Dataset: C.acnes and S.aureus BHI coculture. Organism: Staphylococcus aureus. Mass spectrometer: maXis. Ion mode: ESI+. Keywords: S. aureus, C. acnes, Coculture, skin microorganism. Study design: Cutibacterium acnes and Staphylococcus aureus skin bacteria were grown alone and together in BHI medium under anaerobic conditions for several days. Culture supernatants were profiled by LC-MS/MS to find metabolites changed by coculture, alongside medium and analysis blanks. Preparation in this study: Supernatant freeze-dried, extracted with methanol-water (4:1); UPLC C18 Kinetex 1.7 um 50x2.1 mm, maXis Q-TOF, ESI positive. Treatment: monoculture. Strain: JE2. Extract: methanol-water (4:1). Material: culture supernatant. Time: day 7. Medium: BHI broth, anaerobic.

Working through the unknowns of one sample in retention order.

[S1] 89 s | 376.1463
[102.0534, 11%]; [115.0486, 15%]; [116.0296, 9%]; [129.0649, 10%] = C5H9N2O2+; [130.0497, 55%] = C5H8NO3+; [139.0482, 20%]; [147.0754, 21%] = C5H11N2O3+; [153.0648, 14%] = C7H9N2O2+; [157.0586, 17%]; [181.0567, 10%]; [182.0447, 20%]; [184.0692, 14%]; [185.0559, 100%]; [199.0753, 11%]; [209.0539, 20%] = C9H9N2O4+; [216.0975, 12%] = C8H14N3O4+; [226.0849, 10%]; [227.0651, 19%] = C9H11N2O5+; [230.0762, 33%] = C8H12N3O5+; [231.1241, 15%]; [244.0928, 21%]; [245.0776, 10%] = C12H11N3O3+•
Which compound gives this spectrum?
The ion is C13H22N5O8+.

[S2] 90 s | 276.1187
[110.0667, 11%]; [111.0547, 5%] = C5H7N2O+; [129.1028, 17%]; [130.0498, 35%] = C5H8NO3+; [130.0853, 9%] = C6H12NO2+; [131.0540, 7%]; [137.0708, 8%] = C7H9N2O+; [142.0500, 10%] = C6H8NO3+; [142.0848, 6%] = C7H12NO2+; [147.0777, 6%]; [157.0587, 8%]; [166.0538, 8%]; [167.0814, 42%] = C8H11N2O2+; [168.0650, 7%] = C8H10NO3+; [175.1166, 6%]; [195.0761, 100%] = C9H11N2O3+ (loss of CH7NO3); [196.0762, 10%]; [197.0912, 6%] = C9H13N2O3+ (loss of CH5NO3); [213.0898, 13%]; [230.1362, 9%]; [231.1191, 5%]; [232.1213, 6%]
Identity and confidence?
Likely formula C10H17N3O6 ([M+H]+, ion C10H18N3O6+). Class: Carboxylic acids and derivatives.

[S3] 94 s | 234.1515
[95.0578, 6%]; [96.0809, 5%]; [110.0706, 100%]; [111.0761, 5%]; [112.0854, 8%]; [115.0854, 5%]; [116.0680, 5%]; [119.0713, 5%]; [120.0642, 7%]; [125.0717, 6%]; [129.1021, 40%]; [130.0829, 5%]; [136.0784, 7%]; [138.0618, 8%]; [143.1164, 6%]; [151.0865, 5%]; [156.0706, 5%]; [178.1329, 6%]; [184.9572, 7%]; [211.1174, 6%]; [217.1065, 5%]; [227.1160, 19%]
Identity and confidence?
Not annotated.

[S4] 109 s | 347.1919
[110.0703, 17%] = C5H8N3+; [120.0664, 16%]; [130.0495, 33%] = C5H8NO3+; [136.0387, 16%] = C7H6NO2+; [148.0607, 14%] = C5H10NO4+; [154.0493, 25%] = C7H8NO3+; [157.0587, 13%]; [157.1077, 14%] = C6H13N4O+; [171.0768, 13%]; [175.0714, 20%] = C6H11N2O4+; [183.1125, 46%] = C9H15N2O2+; [187.1076, 26%] = C8H15N2O3+; [187.1421, 18%]; [199.0716, 24%]; [200.0560, 46%]; [216.0967, 47%] = C8H14N3O4+; [217.0823, 100%]; [218.0825, 12%]; [228.1818, 31%]; [234.1092, 27%]; [235.0933, 24%] = C11H13N3O3+•; [299.2185, 16%]
Identity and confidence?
Likely formula C14H26N4O6 ([M+H]+, ion C14H27N4O6+). Class: Polypeptides.
Structure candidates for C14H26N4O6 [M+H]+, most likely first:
Ile-Asn-Thr, CCC(C)C(N)C(=O)NC(CC(N)=O)C(=O)NC(C(=O)O)C(C)O, p=0.09
Leu-Asn-Thr, CC(C)CC(N)C(=O)NC(CC(N)=O)C(=O)NC(C(=O)O)C(C)O, p=0.08
other, p=0.83

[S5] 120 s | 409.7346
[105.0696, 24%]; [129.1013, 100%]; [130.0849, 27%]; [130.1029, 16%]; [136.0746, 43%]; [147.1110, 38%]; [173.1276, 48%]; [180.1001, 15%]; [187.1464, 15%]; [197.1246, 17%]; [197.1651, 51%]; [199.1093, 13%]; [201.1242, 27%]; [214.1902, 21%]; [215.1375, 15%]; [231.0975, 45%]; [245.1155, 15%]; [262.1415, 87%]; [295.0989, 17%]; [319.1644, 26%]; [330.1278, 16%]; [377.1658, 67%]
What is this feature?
Fragments with one fitting formula: 173.1276 C8H17N2O2+, 105.0696 C8H9+.

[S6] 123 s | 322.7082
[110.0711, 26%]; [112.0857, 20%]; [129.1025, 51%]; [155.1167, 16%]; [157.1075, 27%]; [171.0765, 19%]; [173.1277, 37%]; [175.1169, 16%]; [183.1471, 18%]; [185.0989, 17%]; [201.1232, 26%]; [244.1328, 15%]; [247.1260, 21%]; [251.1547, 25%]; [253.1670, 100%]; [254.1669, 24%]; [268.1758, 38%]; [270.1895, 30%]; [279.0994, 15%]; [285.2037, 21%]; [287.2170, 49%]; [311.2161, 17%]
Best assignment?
Fragments with one fitting formula: 112.0857 C5H10N3+.

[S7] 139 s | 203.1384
[99.0436, 6%] = C5H7O2+; [110.0693, 11%]; [112.0847, 5%]; [112.1098, 5%]; [113.0644, 5%]; [116.0680, 12%]; [119.9580, 7%]; [130.0655, 5%]; [130.0972, 10%]; [132.1022, 100%] = C6H14NO2+ (loss of C3H5NO); [133.0139, 5%]; [133.9690, 8%]; [136.0747, 8%] = C8H10NO+ (loss of CH9NO2); [139.9902, 6%]; [141.0292, 11%]; [143.0553, 5%]; [158.0952, 13%]; [161.0116, 5%]; [174.1290, 6%]; [175.1154, 7%]; [187.0396, 5%]; [191.0339, 5%]
Identity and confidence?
Likely formula C9H18N2O3 ([M+H]+, ion C9H19N2O3+). Class: Carboxylic acids and derivatives.

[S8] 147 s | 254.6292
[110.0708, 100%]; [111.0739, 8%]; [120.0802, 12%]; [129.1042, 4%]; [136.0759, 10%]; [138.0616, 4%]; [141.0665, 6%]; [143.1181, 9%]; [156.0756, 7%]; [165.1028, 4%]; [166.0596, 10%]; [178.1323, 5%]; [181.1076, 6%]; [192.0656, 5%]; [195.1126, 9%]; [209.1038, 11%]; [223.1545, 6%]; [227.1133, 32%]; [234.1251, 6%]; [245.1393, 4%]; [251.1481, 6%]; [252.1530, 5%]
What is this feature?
Unknown.

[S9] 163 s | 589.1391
[97.0272, 32%] = C5H5O2+; [98.0297, 9%]; [106.0487, 5%] = C3H8NO3+; [112.0494, 100%] = C4H6N3O+; [129.0992, 8%]; [152.0551, 22%]; [181.0494, 11%]; [185.1637, 10%] = C10H21N2O+; [187.1077, 11%] = C8H15N2O3+; [213.0843, 6%]; [213.1603, 9%]; [226.0821, 20%]; [240.1360, 5%]; [244.0934, 6%]; [244.1260, 11%]; [257.1186, 5%]; [268.1065, 6%]; [285.1203, 6%]; [309.0306, 5%]; [327.0499, 5%]; [357.2069, 15%]; [438.0916, 8%]
What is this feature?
Tentatively Nc1ccn(C2OC(COP(=O)(O)OC3C(CO)OC(n4cnc5c(=O)[nH]c(N)nc54)C3O)C(O)C2O)c(=O)n1 or a related isomer (C19H25N8O12P, [M+H]+).
Structure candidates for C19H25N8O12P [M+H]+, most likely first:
Nc1ccn(C2OC(COP(=O)(O)OC3C(CO)OC(n4cnc5c(=O)[nH]c(N)nc54)C3O)C(O)C2O)c(=O)n1, p=0.15
Nc1ccn(C2OC(CO)C(OP(=O)(O)OCC3OC(n4cnc5c(=O)[nH]c(N)nc54)C(O)C3O)C2O)c(=O)n1, p=0.09
Nc1ccn(C2OC(COP(=O)(O)OC3C(O)C(CO)OC3n3cnc4c(=O)[nH]c(N)nc43)C(O)C2O)c(=O)n1, p=0.07
N=c1ccn(C2OC(CO)C(O)C2OP(=O)(O)OCC2OC(n3cnc4c(O)nc(=N)[nH]c43)C(O)C2O)c(O)n1, p=0.03
Nc1ccn(C2OC(CO)C(OP(=O)(O)C(O)C3OC(n4cnc5c(=O)[nH]c(N)nc54)C(O)C3O)C2O)c(=O)n1, p=0.03
other, p=0.63

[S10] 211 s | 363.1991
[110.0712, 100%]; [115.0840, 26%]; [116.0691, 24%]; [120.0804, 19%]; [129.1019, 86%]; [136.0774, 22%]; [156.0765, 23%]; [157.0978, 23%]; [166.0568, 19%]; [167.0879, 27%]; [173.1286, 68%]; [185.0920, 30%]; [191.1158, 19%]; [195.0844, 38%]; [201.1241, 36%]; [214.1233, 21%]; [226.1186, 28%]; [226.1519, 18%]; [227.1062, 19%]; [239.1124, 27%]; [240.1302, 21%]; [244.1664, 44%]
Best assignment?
Fragments with one fitting formula: 129.1019 C6H13N2O+, 120.0804 C8H10N+. Possible markers: 120.0804 (phenylalanine immonium).

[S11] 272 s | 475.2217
[102.0523, 3%]; [110.0691, 3%]; [120.0807, 3%]; [129.1004, 3%]; [153.0658, 4%]; [155.0815, 3%]; [159.0581, 4%] = C6H11N2OS+; [159.0907, 3%]; [171.0760, 31%] = C7H11N2O3+; [172.0774, 3%]; [183.1487, 8%] = C10H19N2O+; [197.1279, 10%] = C10H17N2O2+; [201.1237, 4%]; [215.1390, 53%] = C10H19N2O3+; [216.1412, 6%]; [219.0794, 18%]; [229.1221, 3%]; [229.1546, 100%] = C11H21N2O3+; [230.1566, 13%]; [231.1694, 12%] = C11H23N2O3+; [243.1325, 31%] = C11H19N2O4+; [244.1361, 10%]
What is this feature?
Best ion formula, uncertain: C20H35N4O7S+.

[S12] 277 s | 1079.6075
[215.1382, 8%] = C10H19N2O3+; [228.1337, 9%] = C10H18N3O3+; [308.1959, 13%] = C16H26N3O3+; [344.1820, 5%] = C16H22N7O2+; [409.2428, 9%]; [427.2560, 8%]; [428.2153, 6%]; [537.3028, 9%]; [620.3433, 5%]; [636.3713, 6%]; [638.3501, 23%]; [639.3492, 9%]; [659.3398, 9%]; [764.4294, 10%]; [765.4342, 6%]; [834.4757, 4%]; [852.4822, 100%]; [853.4846, 43%]; [854.4874, 14%]; [865.4775, 27%]; [866.4775, 13%]; [1079.6086, 72%] = precursor
Which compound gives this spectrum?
Likely formula C49H82N12O15 ([M+H]+, ion C49H83N12O15+). Class: Polypeptides. This scan alone may not settle the call.
Structure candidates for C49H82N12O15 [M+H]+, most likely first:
CCC(C)C(NC(=O)C(N)CC(N)=O)C(=O)N1CCCC1C(=O)N1CCCC1C(=O)NC(CC(C)C)C(=O)NC(C(=O)NC(CCC(N)=O)C(=O)NC(C(=O)N1CCCC1C(=O)NC(C(=O)O)C(C)C)C(C)O)C(C)O, p=0.28
other, p=0.72

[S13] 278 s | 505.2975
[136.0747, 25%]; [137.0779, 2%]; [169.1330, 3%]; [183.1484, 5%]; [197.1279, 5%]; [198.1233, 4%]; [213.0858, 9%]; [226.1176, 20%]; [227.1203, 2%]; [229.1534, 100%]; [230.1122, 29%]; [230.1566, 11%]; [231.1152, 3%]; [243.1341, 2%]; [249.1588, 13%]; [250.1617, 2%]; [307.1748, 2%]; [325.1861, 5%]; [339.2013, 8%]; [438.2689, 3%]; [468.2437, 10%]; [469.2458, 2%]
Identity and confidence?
No confident match or formula.

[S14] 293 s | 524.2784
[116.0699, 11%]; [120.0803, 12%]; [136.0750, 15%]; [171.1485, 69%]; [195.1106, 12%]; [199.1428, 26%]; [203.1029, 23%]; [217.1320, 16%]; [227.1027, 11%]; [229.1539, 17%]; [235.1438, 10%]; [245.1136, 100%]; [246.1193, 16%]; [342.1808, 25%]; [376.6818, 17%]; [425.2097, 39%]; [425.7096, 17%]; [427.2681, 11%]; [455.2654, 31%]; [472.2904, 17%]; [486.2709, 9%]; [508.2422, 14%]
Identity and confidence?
Fragments with one fitting formula: 171.1485 C9H19N2O+, 136.0750 C8H10NO+, 120.0803 C8H10N+, 116.0699 C5H10NO2+. Possible markers: 136.0750 (tyrosine immonium).

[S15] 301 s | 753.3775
[115.0860, 14%] = C5H11N2O+; [198.1231, 12%] = C9H16N3O2+; [226.1181, 100%] = C10H16N3O3+; [227.1207, 11%]; [296.1967, 6%]; [327.1655, 9%]; [338.1335, 10%]; [355.1611, 60%]; [356.1638, 11%]; [357.1754, 9%]; [360.1900, 15%]; [375.1853, 5%]; [379.1967, 9%]; [396.2233, 19%] = C18H30N5O5+; [454.2283, 9%] = C20H32N5O7+; [455.2134, 23%]; [456.2188, 5%]; [472.2390, 77%] = C20H34N5O8+; [473.2431, 20%]; [507.2554, 12%]; [636.2983, 14%]; [637.2997, 5%]
Best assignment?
Likely formula C33H52N8O12 ([M+H]+, ion C33H53N8O12+).

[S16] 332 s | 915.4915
[155.0812, 5%] = C7H11N2O2+; [217.1312, 11%] = C11H15N5+•; [229.1533, 37%] = C11H21N2O3+; [244.1286, 6%]; [245.1147, 23%] = C13H15N3O2+•; [261.1574, 21%]; [274.0912, 9%]; [286.1759, 12%]; [289.1540, 31%] = C16H21N2O3+; [290.1567, 10%]; [342.1801, 6%] = C19H24N3O3+; [344.1798, 9%]; [383.2277, 100%]; [384.2278, 22%]; [385.2326, 5%]; [386.2060, 13%]; [399.2018, 9%]; [533.2726, 8%]; [583.3182, 9%]; [627.3441, 21%]; [628.3502, 12%]; [915.4996, 5%] = precursor
Which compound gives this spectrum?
Best ion formula, uncertain: C48H67N8O10+. This scan alone may not settle the call.

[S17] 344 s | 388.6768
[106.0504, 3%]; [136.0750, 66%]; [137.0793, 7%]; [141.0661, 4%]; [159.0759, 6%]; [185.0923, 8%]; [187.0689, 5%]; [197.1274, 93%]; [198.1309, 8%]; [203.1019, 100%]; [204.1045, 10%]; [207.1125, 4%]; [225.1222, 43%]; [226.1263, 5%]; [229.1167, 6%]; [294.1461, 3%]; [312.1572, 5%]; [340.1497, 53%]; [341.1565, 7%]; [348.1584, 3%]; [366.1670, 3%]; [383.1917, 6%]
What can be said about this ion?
Fragments with one fitting formula: 159.0759 C6H11N2O3+, 136.0750 C8H10NO+. Possible markers: 136.0750 (tyrosine immonium).

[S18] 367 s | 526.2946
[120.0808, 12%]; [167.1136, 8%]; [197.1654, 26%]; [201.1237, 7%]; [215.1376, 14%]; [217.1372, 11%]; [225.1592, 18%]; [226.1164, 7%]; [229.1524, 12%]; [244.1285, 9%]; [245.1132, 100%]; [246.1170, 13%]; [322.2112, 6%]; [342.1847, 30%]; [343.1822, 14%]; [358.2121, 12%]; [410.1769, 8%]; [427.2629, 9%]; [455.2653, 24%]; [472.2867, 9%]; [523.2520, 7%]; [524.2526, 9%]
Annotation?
Fragments with one fitting formula: 120.0808 C8H10N+.

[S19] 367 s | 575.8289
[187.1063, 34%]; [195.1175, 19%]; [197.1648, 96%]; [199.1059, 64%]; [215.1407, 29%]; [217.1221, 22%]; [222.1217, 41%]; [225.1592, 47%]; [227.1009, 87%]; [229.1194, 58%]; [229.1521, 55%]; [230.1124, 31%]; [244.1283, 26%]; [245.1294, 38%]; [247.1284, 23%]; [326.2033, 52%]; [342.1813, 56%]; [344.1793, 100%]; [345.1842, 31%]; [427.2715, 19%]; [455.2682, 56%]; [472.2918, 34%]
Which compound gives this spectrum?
No annotation.

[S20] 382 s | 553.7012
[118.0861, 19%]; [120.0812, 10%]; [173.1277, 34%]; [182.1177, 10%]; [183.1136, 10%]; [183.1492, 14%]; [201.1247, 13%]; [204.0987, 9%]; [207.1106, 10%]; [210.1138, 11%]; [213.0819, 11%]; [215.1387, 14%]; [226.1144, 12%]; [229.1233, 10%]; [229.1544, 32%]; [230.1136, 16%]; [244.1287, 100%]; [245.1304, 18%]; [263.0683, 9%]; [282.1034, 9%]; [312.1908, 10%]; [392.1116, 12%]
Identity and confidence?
Fragments with one fitting formula: 173.1277 C8H17N2O2+, 118.0861 C5H12NO2+.

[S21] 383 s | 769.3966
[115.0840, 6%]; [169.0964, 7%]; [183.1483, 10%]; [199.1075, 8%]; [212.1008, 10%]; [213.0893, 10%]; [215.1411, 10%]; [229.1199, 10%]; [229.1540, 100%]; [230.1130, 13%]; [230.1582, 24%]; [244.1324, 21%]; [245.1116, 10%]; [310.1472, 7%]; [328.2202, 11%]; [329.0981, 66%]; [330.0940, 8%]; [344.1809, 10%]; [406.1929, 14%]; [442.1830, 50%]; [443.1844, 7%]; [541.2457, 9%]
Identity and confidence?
Fragments with one fitting formula: 169.0964 C8H13N2O2+.

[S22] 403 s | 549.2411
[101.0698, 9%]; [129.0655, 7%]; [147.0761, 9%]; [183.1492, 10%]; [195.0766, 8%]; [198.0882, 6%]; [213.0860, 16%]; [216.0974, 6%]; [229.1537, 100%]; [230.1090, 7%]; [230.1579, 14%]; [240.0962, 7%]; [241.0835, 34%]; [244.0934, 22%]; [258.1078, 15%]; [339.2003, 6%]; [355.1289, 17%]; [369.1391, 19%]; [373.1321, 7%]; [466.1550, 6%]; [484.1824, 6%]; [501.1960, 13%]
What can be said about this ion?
Fragments with one fitting formula: 147.0761 C5H11N2O3+, 129.0655 C5H9N2O2+, 101.0698 C4H9N2O+.
